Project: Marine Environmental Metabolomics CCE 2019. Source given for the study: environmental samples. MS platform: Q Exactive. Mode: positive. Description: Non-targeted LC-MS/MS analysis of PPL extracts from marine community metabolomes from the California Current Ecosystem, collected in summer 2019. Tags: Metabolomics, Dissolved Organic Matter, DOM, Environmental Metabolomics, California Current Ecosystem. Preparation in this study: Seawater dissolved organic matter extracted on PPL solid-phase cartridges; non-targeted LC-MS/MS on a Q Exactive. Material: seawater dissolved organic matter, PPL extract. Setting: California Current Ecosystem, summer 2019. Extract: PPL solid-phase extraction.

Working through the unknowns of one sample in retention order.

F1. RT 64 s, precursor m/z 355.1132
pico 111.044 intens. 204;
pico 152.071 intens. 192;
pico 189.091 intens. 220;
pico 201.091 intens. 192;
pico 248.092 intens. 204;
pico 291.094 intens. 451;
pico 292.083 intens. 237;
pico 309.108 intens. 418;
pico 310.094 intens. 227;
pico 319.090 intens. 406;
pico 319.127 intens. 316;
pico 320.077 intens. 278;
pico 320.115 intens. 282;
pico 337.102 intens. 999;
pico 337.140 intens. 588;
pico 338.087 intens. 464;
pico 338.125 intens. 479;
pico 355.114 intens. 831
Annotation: Ion C15H19N2O8+, likely [M+H]+ of C15H18N2O8; structure open. This scan alone may not settle the call.
Peak formulas, by exact mass: m/z 355.114 precursor | m/z 338.087 C15H16NO8+ (loss of NH3) | m/z 320.077 C15H14NO7+ (loss of H2O + NH3) | m/z 309.108 C14H17N2O6+ (loss of CH2O2) | m/z 292.083 C14H14NO6+ (loss of CH5NO2) | m/z 248.092 C13H14NO4+ | m/z 201.091 C13H13O2+ | m/z 189.091 C12H13O2+ | m/z 152.071 C8H10NO2+ | m/z 111.044 C6H7O2+

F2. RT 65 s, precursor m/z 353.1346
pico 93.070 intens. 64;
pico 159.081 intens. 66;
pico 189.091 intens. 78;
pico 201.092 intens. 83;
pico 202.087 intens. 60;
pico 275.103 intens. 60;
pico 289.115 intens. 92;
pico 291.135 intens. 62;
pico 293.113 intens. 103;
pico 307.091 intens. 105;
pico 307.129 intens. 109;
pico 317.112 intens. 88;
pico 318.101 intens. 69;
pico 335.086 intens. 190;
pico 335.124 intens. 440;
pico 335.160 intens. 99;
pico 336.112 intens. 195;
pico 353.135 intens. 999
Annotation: Best ion formula, uncertain: C16H21N2O7+.
Peak formulas, by exact mass: m/z 353.135 precursor | m/z 335.124 C16H19N2O6+ (loss of H2O) | m/z 307.129 C15H19N2O5+ (loss of CH2O2) | m/z 291.135 C15H19N2O4+ (loss of CH2O3) | m/z 289.115 C12H19NO7+• | m/z 275.103 C14H15N2O4+ (loss of C2H6O3) | m/z 202.087 C12H12NO2+ | m/z 201.092 C13H13O2+ | m/z 189.091 C12H13O2+ | m/z 159.081 C11H11O+ | m/z 93.070 C7H9+

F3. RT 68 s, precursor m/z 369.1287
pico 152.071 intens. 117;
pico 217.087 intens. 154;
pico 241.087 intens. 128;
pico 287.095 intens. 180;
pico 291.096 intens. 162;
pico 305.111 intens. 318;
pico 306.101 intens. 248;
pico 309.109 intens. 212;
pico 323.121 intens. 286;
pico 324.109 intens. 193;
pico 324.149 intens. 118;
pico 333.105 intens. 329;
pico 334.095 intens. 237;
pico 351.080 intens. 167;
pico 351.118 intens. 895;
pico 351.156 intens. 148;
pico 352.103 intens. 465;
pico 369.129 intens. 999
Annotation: Best ion formula, uncertain: C16H21N2O8+. This scan alone may not settle the call.
Peak formulas, by exact mass: m/z 369.129 precursor | m/z 352.103 C16H18NO8+ (loss of NH3) | m/z 351.118 C16H19N2O7+ (loss of H2O) | m/z 324.109 C15H18NO7+ (loss of CH3NO) | m/z 309.109 C14H17N2O6+ (loss of C2H4O2) | m/z 305.111 C12H19NO8+• | m/z 291.096 C11H17NO8+• | m/z 241.087 C15H13O3+ | m/z 217.087 C13H13O3+ | m/z 152.071 C8H10NO2+
